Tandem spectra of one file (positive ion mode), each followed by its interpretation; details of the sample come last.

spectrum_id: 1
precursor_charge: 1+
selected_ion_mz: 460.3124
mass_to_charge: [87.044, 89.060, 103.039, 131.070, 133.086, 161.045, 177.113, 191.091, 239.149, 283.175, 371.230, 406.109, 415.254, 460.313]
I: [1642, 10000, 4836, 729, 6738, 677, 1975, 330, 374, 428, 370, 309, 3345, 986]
ann: ["C4H7O2+", "C4H9O2+", "C4H7O3+", "C6H11O3+", "C6H13O3+", "C6H9O5+", "C8H17O4+", null, null, null, null, null, "C18H39O10+ (C2H7N lost)", "C20H46NO10+ (precursor)"]
Result: [M+NH4]+ of C20H42O10; best candidate, uncertain: PEG-10EO, CCOCCOCCOCCOCCOCCOCCOCCOCCOCCO. Likely class: Organooxygen compounds. (p = 0.53). RT 155 s.
Chance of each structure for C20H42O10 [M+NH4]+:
- PEG-10EO, CCOCCOCCOCCOCCOCCOCCOCCOCCOCCO: 53%
- none of these: 47%

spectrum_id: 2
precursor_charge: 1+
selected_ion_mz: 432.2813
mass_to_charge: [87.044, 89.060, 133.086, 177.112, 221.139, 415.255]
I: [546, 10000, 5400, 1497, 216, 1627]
ann: ["C4H7O2+", "C4H9O2+", "C6H13O3+", "C8H17O4+", null, "C18H39O10+ (NH3 lost)"]
Result: Likely Nonaethylene glycol, OCCOCCOCCOCCOCCOCCOCCOCCOCCO (C18H38O10, [M+NH4]+). Likely class: Organooxygen compounds. (p = 0.88). RT 154 s.
Chance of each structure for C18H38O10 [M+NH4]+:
- Nonaethylene glycol, OCCOCCOCCOCCOCCOCCOCCOCCOCCO: 88%
- none of these: 12%

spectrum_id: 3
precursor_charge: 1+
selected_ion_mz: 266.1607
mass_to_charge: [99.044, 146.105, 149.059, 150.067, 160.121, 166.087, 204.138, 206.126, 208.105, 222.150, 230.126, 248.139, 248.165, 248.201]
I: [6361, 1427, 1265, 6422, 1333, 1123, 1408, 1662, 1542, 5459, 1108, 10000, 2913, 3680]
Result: Best ion formula, uncertain: C11H24NO6+. This ion alone may not settle the call. RT 153 s.

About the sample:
Organism listed for the study: Homo sapiens
MS platform: Q Exactive
Study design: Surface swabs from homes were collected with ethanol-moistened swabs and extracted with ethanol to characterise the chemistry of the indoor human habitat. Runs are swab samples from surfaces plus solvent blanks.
Material: surface swab
Extract: ethanol
Setting: house
Data set: Homechem LCMS data
MassIVE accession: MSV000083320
